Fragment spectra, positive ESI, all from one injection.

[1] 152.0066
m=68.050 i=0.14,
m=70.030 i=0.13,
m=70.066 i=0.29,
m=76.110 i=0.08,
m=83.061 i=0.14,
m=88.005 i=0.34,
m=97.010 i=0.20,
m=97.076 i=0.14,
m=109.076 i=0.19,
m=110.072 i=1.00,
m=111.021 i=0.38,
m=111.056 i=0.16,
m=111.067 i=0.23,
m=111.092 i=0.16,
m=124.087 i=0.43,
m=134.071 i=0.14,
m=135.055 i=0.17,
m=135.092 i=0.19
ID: Tentative composition C3H3N3NaO3+. This ion alone may not settle the call. Retention time: 11.7 min.

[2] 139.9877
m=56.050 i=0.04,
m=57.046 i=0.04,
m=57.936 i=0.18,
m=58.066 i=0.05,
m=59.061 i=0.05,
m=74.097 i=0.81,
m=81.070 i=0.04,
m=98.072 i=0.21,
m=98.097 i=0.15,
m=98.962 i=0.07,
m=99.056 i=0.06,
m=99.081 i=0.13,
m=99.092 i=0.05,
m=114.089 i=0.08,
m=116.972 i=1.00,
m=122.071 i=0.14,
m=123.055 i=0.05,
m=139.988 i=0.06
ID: Reads as nickel adduct ion (NiC4H6N2+). Confidence 0.60. Retention time: 11.8 min.

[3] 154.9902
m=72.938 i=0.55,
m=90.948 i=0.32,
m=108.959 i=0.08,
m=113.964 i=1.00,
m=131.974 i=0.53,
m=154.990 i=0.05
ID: Likely inorganic or metal-containing ion. Confidence 0.80. Retention time: 8.8 min.

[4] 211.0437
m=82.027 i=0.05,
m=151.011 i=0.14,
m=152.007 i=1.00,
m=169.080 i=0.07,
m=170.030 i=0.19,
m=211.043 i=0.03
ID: Ranked ion formulas (unconfirmed): C5H8N4NaO4+, score 0.14. Retention time: 11.5 min.

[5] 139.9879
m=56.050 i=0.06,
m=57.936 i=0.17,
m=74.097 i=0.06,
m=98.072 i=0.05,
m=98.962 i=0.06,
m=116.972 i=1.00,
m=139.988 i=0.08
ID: Reads as nickel adduct ion (NiC4H6N2+). Confidence 0.60. Retention time: 11.4 min.

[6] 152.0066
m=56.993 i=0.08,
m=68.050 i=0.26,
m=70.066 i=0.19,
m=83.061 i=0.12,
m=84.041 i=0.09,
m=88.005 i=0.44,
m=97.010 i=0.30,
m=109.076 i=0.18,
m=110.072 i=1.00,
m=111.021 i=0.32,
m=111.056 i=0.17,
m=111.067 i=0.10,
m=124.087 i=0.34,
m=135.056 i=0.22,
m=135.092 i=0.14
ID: Unassigned. Retention time: 10.9 min.

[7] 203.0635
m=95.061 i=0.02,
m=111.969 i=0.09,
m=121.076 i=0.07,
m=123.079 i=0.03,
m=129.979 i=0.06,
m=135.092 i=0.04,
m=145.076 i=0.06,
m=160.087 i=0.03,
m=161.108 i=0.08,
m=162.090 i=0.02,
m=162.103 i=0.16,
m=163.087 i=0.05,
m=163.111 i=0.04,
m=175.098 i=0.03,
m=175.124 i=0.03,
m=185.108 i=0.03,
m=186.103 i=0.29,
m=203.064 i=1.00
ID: By mass alone: 145.076 C9H9N2+. Retention time: 11.8 min.

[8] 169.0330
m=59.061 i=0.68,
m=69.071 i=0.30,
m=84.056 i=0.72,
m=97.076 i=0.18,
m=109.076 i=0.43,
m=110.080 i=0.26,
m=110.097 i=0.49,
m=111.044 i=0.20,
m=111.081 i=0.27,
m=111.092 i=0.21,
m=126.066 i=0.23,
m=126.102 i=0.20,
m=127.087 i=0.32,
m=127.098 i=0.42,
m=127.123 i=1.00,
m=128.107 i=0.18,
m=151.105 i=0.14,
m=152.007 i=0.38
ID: Composition C3H6N4NaO3+; not identified further. This scan alone may not settle the call. Retention time: 11.8 min.

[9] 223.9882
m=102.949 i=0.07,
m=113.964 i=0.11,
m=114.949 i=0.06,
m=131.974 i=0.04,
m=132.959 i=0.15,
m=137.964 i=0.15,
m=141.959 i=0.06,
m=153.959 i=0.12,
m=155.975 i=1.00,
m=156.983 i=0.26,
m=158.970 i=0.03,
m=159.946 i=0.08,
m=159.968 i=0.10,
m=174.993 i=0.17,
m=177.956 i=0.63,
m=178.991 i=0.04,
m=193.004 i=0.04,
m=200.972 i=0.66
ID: Likely inorganic or metal-containing ion. Confidence 0.80. Retention time: 11.9 min.

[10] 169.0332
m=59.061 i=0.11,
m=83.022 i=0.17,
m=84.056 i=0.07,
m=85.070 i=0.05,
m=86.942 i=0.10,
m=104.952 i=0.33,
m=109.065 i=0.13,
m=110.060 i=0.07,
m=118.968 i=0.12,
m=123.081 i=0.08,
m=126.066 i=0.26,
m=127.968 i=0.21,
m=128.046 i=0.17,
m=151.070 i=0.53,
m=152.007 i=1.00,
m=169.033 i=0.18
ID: [M+Na]+ of C3H6N4O3, probably Triuret, NC(=O)NC(=O)NC(N)=O. Retention time: 9.0 min.

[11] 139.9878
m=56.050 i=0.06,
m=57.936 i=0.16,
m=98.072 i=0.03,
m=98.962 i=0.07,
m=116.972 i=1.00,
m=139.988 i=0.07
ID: Reads as nickel adduct ion (NiC4H6N2+). Confidence 0.60. Retention time: 11.1 min.

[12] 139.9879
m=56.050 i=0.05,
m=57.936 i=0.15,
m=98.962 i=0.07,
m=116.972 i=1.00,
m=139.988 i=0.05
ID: Reads as nickel adduct ion (NiC4H6N2+). Confidence 0.60. Retention time: 10.4 min.

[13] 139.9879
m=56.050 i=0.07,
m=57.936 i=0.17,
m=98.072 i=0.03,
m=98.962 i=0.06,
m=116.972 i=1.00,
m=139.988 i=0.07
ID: Reads as nickel adduct ion (NiC4H6N2+). Confidence 0.60. Retention time: 9.4 min.

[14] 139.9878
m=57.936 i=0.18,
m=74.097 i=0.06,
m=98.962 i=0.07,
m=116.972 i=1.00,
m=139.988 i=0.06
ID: Reads as nickel adduct ion (NiC4H6N2+). Confidence 0.60. Retention time: 9.1 min.

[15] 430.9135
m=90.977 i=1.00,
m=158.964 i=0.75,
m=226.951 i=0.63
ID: Reads as salt cluster ion (C6H6O12Na7+). Confidence 0.84. Retention time: 11.8 min.

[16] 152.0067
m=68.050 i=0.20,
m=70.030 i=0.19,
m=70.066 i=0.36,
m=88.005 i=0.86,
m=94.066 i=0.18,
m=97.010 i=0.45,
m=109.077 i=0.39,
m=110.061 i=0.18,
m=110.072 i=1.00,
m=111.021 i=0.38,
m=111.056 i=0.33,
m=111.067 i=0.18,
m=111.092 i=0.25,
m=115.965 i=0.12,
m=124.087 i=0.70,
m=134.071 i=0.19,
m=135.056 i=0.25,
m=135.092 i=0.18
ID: Tentative composition C3H3N3NaO3+. This ion alone may not settle the call. Much of the strong signal is not assigned to this ion. Retention time: 11.2 min.

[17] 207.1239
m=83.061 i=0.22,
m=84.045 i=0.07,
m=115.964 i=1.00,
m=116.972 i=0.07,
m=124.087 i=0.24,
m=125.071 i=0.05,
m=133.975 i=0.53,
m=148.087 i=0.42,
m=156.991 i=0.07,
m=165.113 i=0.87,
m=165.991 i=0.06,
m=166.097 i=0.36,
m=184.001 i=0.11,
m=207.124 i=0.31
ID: Composition C10H15N4O+; not identified further. Confidence 0.95. Retention time: 9.1 min.
Annotated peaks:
- 83.061: C4H7N2+
- 84.045: C4H6NO+
- 124.087: C6H10N3+ loss of C4H5NO
- 125.071: C6H9N2O+ loss of C4H6N2
- 148.087: C8H10N3+ loss of C2H5NO
- 165.113: C8H13N4+ loss of C2H2O
- 166.097: C8H12N3O+ loss of C2H3N
- 207.124: C10H15N4O+ (precursor)

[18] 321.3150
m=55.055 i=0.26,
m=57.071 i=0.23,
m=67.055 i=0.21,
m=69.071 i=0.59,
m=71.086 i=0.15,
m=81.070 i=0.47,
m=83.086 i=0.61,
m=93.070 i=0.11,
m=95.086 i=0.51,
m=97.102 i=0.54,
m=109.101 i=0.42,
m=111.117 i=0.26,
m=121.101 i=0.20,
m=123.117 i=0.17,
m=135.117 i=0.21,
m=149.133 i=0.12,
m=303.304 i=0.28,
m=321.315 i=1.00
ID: C22H41O+; most likely C22H42O2 as [M+H-H2O]+. No structure assigned. Likely class: Fatty Acyls. Confidence 0.86. Retention time: 9.1 min.
Annotated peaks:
- 55.055: C4H7+
- 57.071: C4H9+
- 67.055: C5H7+
- 69.071: C5H9+
- 71.086: C5H11+
- 81.070: C6H9+
- 83.086: C6H11+
- 93.070: C7H9+
- 95.086: C7H11+
- 97.102: C7H13+
- 109.101: C8H13+
- 111.117: C8H15+
- 121.101: C9H13+
- 123.117: C9H15+
- 135.117: C10H15+
- 149.133: C11H17+
- 303.304: C22H39+ loss of H2O
- 321.315: C22H41O+ (precursor)

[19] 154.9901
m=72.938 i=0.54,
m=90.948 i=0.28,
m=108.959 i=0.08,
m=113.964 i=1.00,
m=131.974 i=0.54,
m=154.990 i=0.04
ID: Likely inorganic or metal-containing ion. Confidence 0.80. Retention time: 9.2 min.

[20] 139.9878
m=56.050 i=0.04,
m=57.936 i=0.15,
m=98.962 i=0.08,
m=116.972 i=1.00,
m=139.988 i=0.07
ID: Likely inorganic or metal-containing ion. Confidence 0.80. Retention time: 10.8 min.

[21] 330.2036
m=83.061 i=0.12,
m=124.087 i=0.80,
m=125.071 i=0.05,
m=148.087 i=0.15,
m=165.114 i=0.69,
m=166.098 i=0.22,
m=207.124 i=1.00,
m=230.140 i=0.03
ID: By mass alone: 166.098 C8H12N3O+, 165.114 C8H13N4+, 125.071 C6H9N2O+, 124.087 C6H10N3+, 83.061 C4H7N2+. Ranked ion formulas (unconfirmed): C16H24N7O+, score 0.12. Retention time: 11.8 min.

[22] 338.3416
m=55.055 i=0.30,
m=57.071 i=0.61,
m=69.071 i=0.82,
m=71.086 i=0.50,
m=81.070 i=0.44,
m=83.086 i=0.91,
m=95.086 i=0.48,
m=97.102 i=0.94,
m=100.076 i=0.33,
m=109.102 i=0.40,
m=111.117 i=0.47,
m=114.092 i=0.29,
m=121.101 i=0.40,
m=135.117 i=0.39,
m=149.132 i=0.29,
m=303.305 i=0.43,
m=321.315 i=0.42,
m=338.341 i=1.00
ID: C22H44NO+; most likely C22H43NO as [M+H]+. No structure assigned. Likely class: Fatty Acyls. Confidence 0.95. Retention time: 9.0 min.
Annotated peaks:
- 55.055: C4H7+
- 57.071: C4H9+
- 69.071: C5H9+
- 71.086: C5H11+
- 81.070: C6H9+
- 83.086: C6H11+
- 95.086: C7H11+
- 97.102: C7H13+
- 100.076: C5H10NO+
- 109.102: C8H13+
- 111.117: C8H15+
- 114.092: C6H12NO+
- 121.101: C9H13+
- 135.117: C10H15+
- 149.132: C11H17+
- 303.305: C22H39+ loss of H2O + NH3
- 321.315: C22H41O+ loss of NH3
- 338.341: C22H44NO+ (precursor)

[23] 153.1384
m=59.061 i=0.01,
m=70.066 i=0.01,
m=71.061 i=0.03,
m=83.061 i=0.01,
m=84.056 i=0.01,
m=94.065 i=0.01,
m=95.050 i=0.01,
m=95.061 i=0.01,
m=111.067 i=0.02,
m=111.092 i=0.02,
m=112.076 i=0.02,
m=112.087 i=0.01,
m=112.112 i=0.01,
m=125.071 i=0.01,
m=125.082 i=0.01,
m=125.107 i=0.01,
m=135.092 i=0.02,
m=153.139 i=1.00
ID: Tentative composition C9H17N2+. Confidence 0.90. Retention time: 11.8 min.
Annotated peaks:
- 59.061: C2H7N2+ loss of C7H10
- 70.066: C4H8N+ loss of C5H9N
- 71.061: C3H7N2+ loss of C6H10
- 83.061: C4H7N2+ loss of C5H10
- 94.065: C6H8N+ loss of C3H9N
- 95.061: C5H7N2+ loss of C4H10
- 111.092: C6H11N2+ loss of C3H6
- 112.112: C7H14N+ loss of C2H3N
- 125.107: C7H13N2+ loss of C2H4
- 153.139: C9H17N2+ (precursor)

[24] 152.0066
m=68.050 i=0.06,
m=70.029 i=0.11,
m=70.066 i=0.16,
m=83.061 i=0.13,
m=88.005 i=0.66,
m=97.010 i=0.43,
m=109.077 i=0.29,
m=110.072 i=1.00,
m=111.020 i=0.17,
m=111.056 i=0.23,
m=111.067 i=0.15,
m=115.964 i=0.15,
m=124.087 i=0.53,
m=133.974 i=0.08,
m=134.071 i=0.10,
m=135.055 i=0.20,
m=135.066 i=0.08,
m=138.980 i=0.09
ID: Tentative composition C3H3N3NaO3+. This ion alone may not settle the call. Much of the strong signal is not assigned to this ion. Retention time: 9.1 min.

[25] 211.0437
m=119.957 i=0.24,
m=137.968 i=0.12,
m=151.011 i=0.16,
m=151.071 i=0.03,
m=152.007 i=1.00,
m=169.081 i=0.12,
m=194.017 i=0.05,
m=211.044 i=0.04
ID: Ranked ion formulas (unconfirmed): C5H8N4NaO4+, score 0.08. Retention time: 9.1 min.

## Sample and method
Species: Mus musculus
Instrument: Q Exactive
Extract: 80% methanol
Treatment: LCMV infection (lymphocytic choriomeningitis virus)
Material: blood serum
Method: C18 RP UHPLC, Q Exactive, positive mode
Project: Lab Serum Samples 11122019
